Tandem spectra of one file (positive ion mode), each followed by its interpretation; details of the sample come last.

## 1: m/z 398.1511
182.0491; 37
231.0698; 2
248.0955; 8
266.1062; 100 [C11H16N5OS+ (*n1cnc2c(NCC=C(C)CO)nc(SC)nc21)]
398.1475; 11 [precursor]
Result: [M+H]+ of C16H23N5O5S, probably 2-Methylthioribosyl-trans-zeatin, CSc1nc(NCC=C(C)CO)c2ncn(C3OC(CO)C(O)C3O)c2n1. (p = 0.71). Elutes at 1635 s.
Candidates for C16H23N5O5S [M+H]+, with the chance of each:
0.71 2-Methylthioribosyl-trans-zeatin, CSc1nc(NCC=C(C)CO)c2ncn(C3OC(CO)C(O)C3O)c2n1
0.29 something else

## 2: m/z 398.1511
182.0490; 33
248.0954; 12
266.1062; 100 [C11H16N5OS+ (*n1cnc2c(NCC=C(C)CO)nc(SC)nc21)]
398.1487; 12 [precursor]
Result: [M+H]+ of C16H23N5O5S, probably 2-Methylthioribosyl-trans-zeatin, CSc1nc(NCC=C(C)CO)c2ncn(C3OC(CO)C(O)C3O)c2n1. (p = 0.71). Elutes at 1637 s.
Candidates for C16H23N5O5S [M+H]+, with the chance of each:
0.71 2-Methylthioribosyl-trans-zeatin, CSc1nc(NCC=C(C)CO)c2ncn(C3OC(CO)C(O)C3O)c2n1
0.29 something else

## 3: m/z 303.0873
68.9979; 10 [C3HO2+]
111.0078; 67 [C5H3O3+]
175.0751; 100 [C11H11O2+]
239.9952; 10
Result: Tentative composition C16H15O6+. (p = 0.64). Elutes at 1627 s.

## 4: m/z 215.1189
51.9446; 3
56.0474; 2
91.8781; 4
101.8931; 3
107.0493; 8 [C7H7O+]
108.0686; 8
109.0762; 13 [C6H9N2+]
137.0706; 15 [C7H9N2O+ (C6H6 lost)]
190.8173; 4
215.1173; 100 [precursor]
Result: C13H15N2O+; most likely C13H14N2O as [M+H]+. No structure assigned. (p = 0.83). Elutes at 1633 s.
Candidates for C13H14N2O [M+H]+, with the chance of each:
0.05 2-(2-amino-4-pyridinyl)-1-phenylethanol, Nc1cc(CC(O)c2ccccc2)ccn1
0.05 (3,4-diaminophenyl)-phenylmethanol, Nc1ccc(C(O)c2ccccc2)cc1N
0.04 2-[(4-aminoanilino)methyl]phenol, Nc1ccc(NCc2ccccc2O)cc1
0.86 something else

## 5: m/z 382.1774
205.0606; 7 [C10H9N2O3+]
219.0753; 20 [C11H11N2O3+]
233.1194; 6
234.1261; 9 [C17H16N+]
235.0706; 7 [C11H11N2O4+]
246.1270; 6 [C18H16N+]
247.0703; 37 [C12H11N2O4+]
260.1057; 5 [C18H14NO+]
261.1133; 6 [C15H17O4+]
265.0809; 23
273.1371; 5 [C19H17N2+]
277.1325; 28 [C18H17N2O+]
278.1414; 20
291.1482; 6 [C19H19N2O+ (C2H5NO3 lost)]
295.1440; 9 [C18H19N2O2+ (C3H5NO2 lost)]
296.1511; 5
301.1327; 20 [C20H17N2O+ (CH7NO3 lost)]
316.1429; 5 [C20H18N3O+ (CH6O3 lost)]
318.1592; 36 [C20H20N3O+ (CH2O2 + H2O lost)]
319.1421; 20 [C20H19N2O2+ (CH5NO2 lost)]
321.1590; 6 [C20H21N2O2+ (CH3NO2 lost)]
334.1172; 12 [C19H16N3O3+ (C2H8O lost)]
336.1691; 44 [C20H22N3O2+ (CH2O2 lost)]
347.1379; 33 [C21H19N2O3+ (H2O + NH3 lost)]
359.0425; 4
364.1643; 35 [C21H22N3O3+ (H2O lost)]
365.1486; 100 [C21H21N2O4+ (NH3 lost)]
382.1753; 43 [precursor]
Result: C21H24N3O4+; most likely C21H23N3O4 as [M+H]+. No structure assigned. (p = 0.84). Elutes at 1623 s.

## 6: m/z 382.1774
205.0601; 5 [C10H9N2O3+]
219.0756; 15 [C11H11N2O3+]
233.1195; 10
234.1272; 10 [C17H16N+]
235.0702; 5 [C11H11N2O4+]
241.1331; 5 [C15H17N2O+]
246.1267; 6 [C18H16N+]
247.0704; 24 [C12H11N2O4+]
260.1060; 5 [C18H14NO+]
261.1137; 5 [C15H17O4+]
265.0813; 18
273.1382; 4
277.1328; 25 [C18H17N2O+]
278.1407; 17
291.1490; 9 [C19H19N2O+ (C2H5NO3 lost)]
295.1423; 6 [C18H19N2O2+ (C3H5NO2 lost)]
296.1504; 5
301.1321; 26 [C20H17N2O+ (CH7NO3 lost)]
318.1593; 33 [C20H20N3O+ (CH2O2 + H2O lost)]
319.1430; 26 [C20H19N2O2+ (CH5NO2 lost)]
321.1584; 5 [C20H21N2O2+ (CH3NO2 lost)]
329.1268; 5 [C21H17N2O2+ (2 H2O + NH3 lost)]
334.1177; 12 [C19H16N3O3+ (C2H8O lost)]
336.1694; 39 [C20H22N3O2+ (CH2O2 lost)]
347.1379; 27 [C21H19N2O3+ (H2O + NH3 lost)]
364.1644; 29 [C21H22N3O3+ (H2O lost)]
365.1485; 100 [C21H21N2O4+ (NH3 lost)]
382.1749; 35 [precursor]
Result: C21H24N3O4+; most likely C21H23N3O4 as [M+H]+. No structure assigned. (p = 0.84). Elutes at 1631 s.

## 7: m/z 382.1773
198.1273; 4 [C14H16N+]
219.0754; 16 [C11H11N2O3+]
224.1057; 5 [C15H14NO+]
233.1189; 10
234.1276; 11 [C17H16N+]
235.0703; 8 [C11H11N2O4+]
241.1331; 6 [C15H17N2O+]
247.0710; 27 [C12H11N2O4+]
252.1124; 6 [C15H14N3O+]
260.1066; 4 [C18H14NO+]
265.0814; 22
277.1324; 23 [C18H17N2O+]
278.1406; 18
291.1490; 9 [C19H19N2O+ (C2H5NO3 lost)]
295.1428; 8 [C18H19N2O2+ (C3H5NO2 lost)]
296.1507; 5
301.1328; 26 [C20H17N2O+ (CH7NO3 lost)]
318.1589; 39 [C20H20N3O+ (CH2O2 + H2O lost)]
319.1428; 19 [C20H19N2O2+ (CH5NO2 lost)]
321.1590; 7 [C20H21N2O2+ (CH3NO2 lost)]
329.1286; 5 [C21H17N2O2+ (2 H2O + NH3 lost)]
334.1171; 10 [C19H16N3O3+ (C2H8O lost)]
336.1333; 5 [C19H18N3O3+ (C2H6O lost)]
336.1700; 44 [C20H22N3O2+ (CH2O2 lost)]
347.1384; 25 [C21H19N2O3+ (H2O + NH3 lost)]
364.1646; 40 [C21H22N3O3+ (H2O lost)]
365.1486; 100 [C21H21N2O4+ (NH3 lost)]
382.1749; 45 [precursor]
Result: C21H24N3O4+; most likely C21H23N3O4 as [M+H]+. No structure assigned. (p = 0.84). Elutes at 1624 s.

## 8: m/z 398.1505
182.0490; 40
248.0957; 10
266.1061; 100 [C11H16N5OS+ (*n1cnc2c(NCC=C(C)CO)nc(SC)nc21)]
398.1479; 11 [precursor]
Result: [M+H]+ of C16H23N5O5S, probably 2-Methylthioribosyl-trans-zeatin, CSc1nc(NCC=C(C)CO)c2ncn(C3OC(CO)C(O)C3O)c2n1. (p = 0.71). Elutes at 1624 s.
Candidates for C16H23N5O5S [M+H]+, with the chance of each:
0.71 2-Methylthioribosyl-trans-zeatin, CSc1nc(NCC=C(C)CO)c2ncn(C3OC(CO)C(O)C3O)c2n1
0.29 something else

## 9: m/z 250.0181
121.0284; 100 [C7H5O2+]
122.1557; 4
129.9953; 16 [C4H4NO2S+]
202.0999; 5
250.0163; 72 [precursor]
Result: C11H8NO4S+; most likely C11H7NO4S as [M+H]+. No structure assigned. (p = 0.72). Elutes at 1634 s.
Candidates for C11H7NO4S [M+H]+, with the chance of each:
0.10 4-[(4-oxo-1,3-thiazin-2-yl)oxy]benzoic acid, O=C(O)c1ccc(Oc2nc(=O)ccs2)cc1
0.90 something else

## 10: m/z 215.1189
76.8713; 4
107.0497; 11 [C7H7O+]
108.0686; 8
108.1321; 5
109.0762; 19 [C6H9N2+]
120.1295; 6
137.0704; 23 [C7H9N2O+ (C6H6 lost)]
187.1963; 5
194.7673; 5
215.1172; 100 [precursor]
Result: C13H15N2O+; most likely C13H14N2O as [M+H]+. No structure assigned. (p = 0.81). Elutes at 1634 s.
Candidates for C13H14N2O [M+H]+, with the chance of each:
0.05 2-(2-amino-4-pyridinyl)-1-phenylethanol, Nc1cc(CC(O)c2ccccc2)ccn1
0.05 (3,4-diaminophenyl)-phenylmethanol, Nc1ccc(C(O)c2ccccc2)cc1N
0.04 2-[(4-aminoanilino)methyl]phenol, Nc1ccc(NCc2ccccc2O)cc1
0.86 something else

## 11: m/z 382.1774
205.0602; 5 [C10H9N2O3+]
219.0760; 12 [C11H11N2O3+]
224.1057; 6 [C15H14NO+]
233.1191; 10
234.1270; 12 [C17H16N+]
235.0697; 4
241.1330; 6 [C15H17N2O+]
246.1277; 6 [C18H16N+]
247.0704; 20 [C12H11N2O4+]
260.1052; 5 [C18H14NO+]
261.1136; 6 [C15H17O4+]
265.0808; 13
273.1378; 4 [C19H17N2+]
277.1326; 27 [C18H17N2O+]
278.1411; 17
291.1480; 7 [C19H19N2O+ (C2H5NO3 lost)]
295.1430; 7 [C18H19N2O2+ (C3H5NO2 lost)]
301.1330; 23 [C20H17N2O+ (CH7NO3 lost)]
318.1591; 35 [C20H20N3O+ (CH2O2 + H2O lost)]
319.1425; 24 [C20H19N2O2+ (CH5NO2 lost)]
321.1584; 7 [C20H21N2O2+ (CH3NO2 lost)]
329.1281; 4
334.1187; 8 [C19H16N3O3+ (C2H8O lost)]
336.1693; 42 [C20H22N3O2+ (CH2O2 lost)]
347.1382; 26 [C21H19N2O3+ (H2O + NH3 lost)]
364.1646; 33 [C21H22N3O3+ (H2O lost)]
365.1483; 100 [C21H21N2O4+ (NH3 lost)]
382.1749; 36 [precursor]
Result: C21H24N3O4+; most likely C21H23N3O4 as [M+H]+. No structure assigned. (p = 0.84). Elutes at 1627 s.

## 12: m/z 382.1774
205.0605; 5 [C10H9N2O3+]
219.0756; 13 [C11H11N2O3+]
224.1064; 5 [C15H14NO+]
233.1194; 7
234.1271; 13 [C17H16N+]
235.0702; 4 [C11H11N2O4+]
241.1328; 5 [C15H17N2O+]
246.1266; 5 [C18H16N+]
247.0706; 23 [C12H11N2O4+]
260.1064; 5 [C18H14NO+]
261.1136; 5 [C15H17O4+]
265.0811; 15
277.1327; 30 [C18H17N2O+]
278.1409; 19
291.1472; 8 [C19H19N2O+ (C2H5NO3 lost)]
295.1436; 6 [C18H19N2O2+ (C3H5NO2 lost)]
296.1504; 4
301.1324; 21 [C20H17N2O+ (CH7NO3 lost)]
318.1590; 40 [C20H20N3O+ (CH2O2 + H2O lost)]
319.1432; 23 [C20H19N2O2+ (CH5NO2 lost)]
321.1585; 5 [C20H21N2O2+ (CH3NO2 lost)]
329.1277; 5 [C21H17N2O2+ (2 H2O + NH3 lost)]
334.1187; 10 [C19H16N3O3+ (C2H8O lost)]
336.1694; 38 [C20H22N3O2+ (CH2O2 lost)]
347.1379; 28 [C21H19N2O3+ (H2O + NH3 lost)]
364.1642; 34 [C21H22N3O3+ (H2O lost)]
365.1484; 100 [C21H21N2O4+ (NH3 lost)]
382.1750; 32 [precursor]
Result: C21H24N3O4+; most likely C21H23N3O4 as [M+H]+. No structure assigned. (p = 0.84). Elutes at 1628 s.

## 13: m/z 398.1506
182.0490; 37
248.0956; 10
266.1062; 100 [C11H16N5OS+ (*n1cnc2c(NCC=C(C)CO)nc(SC)nc21)]
398.1479; 10 [precursor]
Result: [M+H]+ of C16H23N5O5S, probably 2-Methylthioribosyl-trans-zeatin, CSc1nc(NCC=C(C)CO)c2ncn(C3OC(CO)C(O)C3O)c2n1. (p = 0.71). Elutes at 1631 s.
Candidates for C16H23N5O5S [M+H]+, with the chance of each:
0.71 2-Methylthioribosyl-trans-zeatin, CSc1nc(NCC=C(C)CO)c2ncn(C3OC(CO)C(O)C3O)c2n1
0.29 something else

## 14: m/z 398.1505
182.0491; 39
248.0957; 10
266.1062; 100 [C11H16N5OS+ (*n1cnc2c(NCC=C(C)CO)nc(SC)nc21)]
398.1479; 10 [precursor]
Result: [M+H]+ of C16H23N5O5S, probably 2-Methylthioribosyl-trans-zeatin, CSc1nc(NCC=C(C)CO)c2ncn(C3OC(CO)C(O)C3O)c2n1. (p = 0.71). Elutes at 1630 s.
Candidates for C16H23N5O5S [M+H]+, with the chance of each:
0.71 2-Methylthioribosyl-trans-zeatin, CSc1nc(NCC=C(C)CO)c2ncn(C3OC(CO)C(O)C3O)c2n1
0.29 something else

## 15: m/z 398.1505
182.0491; 37
248.0958; 9
266.1061; 100 [C11H16N5OS+ (*n1cnc2c(NCC=C(C)CO)nc(SC)nc21)]
398.1479; 10 [precursor]
Result: [M+H]+ of C16H23N5O5S, probably 2-Methylthioribosyl-trans-zeatin, CSc1nc(NCC=C(C)CO)c2ncn(C3OC(CO)C(O)C3O)c2n1. (p = 0.71). Elutes at 1627 s.
Candidates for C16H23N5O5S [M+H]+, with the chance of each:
0.71 2-Methylthioribosyl-trans-zeatin, CSc1nc(NCC=C(C)CO)c2ncn(C3OC(CO)C(O)C3O)c2n1
0.29 something else

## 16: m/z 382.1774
205.0603; 4 [C10H9N2O3+]
219.0756; 13 [C11H11N2O3+]
224.1065; 5 [C15H14NO+]
233.1183; 7 [C14H17O3+]
234.1266; 14 [C17H16N+]
235.0702; 6 [C11H11N2O4+]
241.1322; 4 [C15H17N2O+]
246.1271; 4 [C18H16N+]
247.0712; 19 [C12H11N2O4+]
260.1060; 6 [C18H14NO+]
261.1135; 4 [C15H17O4+]
265.0821; 15
273.1378; 5 [C19H17N2+]
277.1328; 31 [C18H17N2O+]
278.1416; 18
291.1466; 10
295.1432; 8 [C18H19N2O2+ (C3H5NO2 lost)]
301.1331; 25 [C20H17N2O+ (CH7NO3 lost)]
318.1589; 38 [C20H20N3O+ (CH2O2 + H2O lost)]
319.1434; 22 [C20H19N2O2+ (CH5NO2 lost)]
321.1595; 5 [C20H21N2O2+ (CH3NO2 lost)]
329.1288; 4 [C21H17N2O2+ (2 H2O + NH3 lost)]
334.1174; 7 [C19H16N3O3+ (C2H8O lost)]
336.1696; 39 [C20H22N3O2+ (CH2O2 lost)]
347.1381; 30 [C21H19N2O3+ (H2O + NH3 lost)]
364.1639; 34 [C21H22N3O3+ (H2O lost)]
365.1483; 100 [C21H21N2O4+ (NH3 lost)]
382.1748; 41 [precursor]
Result: C21H24N3O4+; most likely C21H23N3O4 as [M+H]+. No structure assigned. (p = 0.84). Elutes at 1626 s.

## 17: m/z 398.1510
182.0491; 36
248.0954; 10
266.1061; 100 [C11H16N5OS+ (*n1cnc2c(NCC=C(C)CO)nc(SC)nc21)]
398.1478; 10 [precursor]
Result: [M+H]+ of C16H23N5O5S, probably 2-Methylthioribosyl-trans-zeatin, CSc1nc(NCC=C(C)CO)c2ncn(C3OC(CO)C(O)C3O)c2n1. (p = 0.71). Elutes at 1634 s.
Candidates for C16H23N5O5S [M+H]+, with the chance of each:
0.71 2-Methylthioribosyl-trans-zeatin, CSc1nc(NCC=C(C)CO)c2ncn(C3OC(CO)C(O)C3O)c2n1
0.29 something else

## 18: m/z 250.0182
65.0149; 4
109.8996; 5
121.0283; 100 [C7H5O2+]
129.9956; 16 [C4H4NO2S+]
151.0753; 5
250.0162; 75 [precursor]
Result: C11H8NO4S+; most likely C11H7NO4S as [M+H]+. No structure assigned. This scan alone may not settle the call. (p = 0.80). Elutes at 1636 s.

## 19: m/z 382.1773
205.0602; 5 [C10H9N2O3+]
219.0760; 12 [C11H11N2O3+]
224.1058; 6 [C15H14NO+]
233.1186; 10 [C14H17O3+]
234.1268; 14 [C17H16N+]
235.0707; 6 [C11H11N2O4+]
241.1329; 5 [C15H17N2O+]
246.1270; 6 [C18H16N+]
247.0708; 23 [C12H11N2O4+]
260.1060; 4 [C18H14NO+]
261.1129; 5 [C15H17O4+]
265.0807; 18
273.1374; 5 [C19H17N2+]
277.1325; 30 [C18H17N2O+]
278.1413; 22
291.1472; 12 [C19H19N2O+ (C2H5NO3 lost)]
295.1437; 5 [C18H19N2O2+ (C3H5NO2 lost)]
301.1323; 27 [C20H17N2O+ (CH7NO3 lost)]
318.1590; 41 [C20H20N3O+ (CH2O2 + H2O lost)]
319.1436; 25 [C20H19N2O2+ (CH5NO2 lost)]
321.1584; 7 [C20H21N2O2+ (CH3NO2 lost)]
329.1276; 4 [C21H17N2O2+ (2 H2O + NH3 lost)]
334.1189; 11 [C19H16N3O3+ (C2H8O lost)]
336.1696; 48 [C20H22N3O2+ (CH2O2 lost)]
347.1381; 26 [C21H19N2O3+ (H2O + NH3 lost)]
364.1640; 34 [C21H22N3O3+ (H2O lost)]
365.1485; 100 [C21H21N2O4+ (NH3 lost)]
382.1750; 38 [precursor]
Result: C21H24N3O4+; most likely C21H23N3O4 as [M+H]+. No structure assigned. (p = 0.84). Elutes at 1630 s.

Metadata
Sample origin: Streptomyces coelicolor
Acquired on: Diones UltiMate 3000
Preparation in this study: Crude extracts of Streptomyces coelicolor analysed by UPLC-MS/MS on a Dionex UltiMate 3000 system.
Data set: Streptomyces data August 2019
Tags: Streptomyces
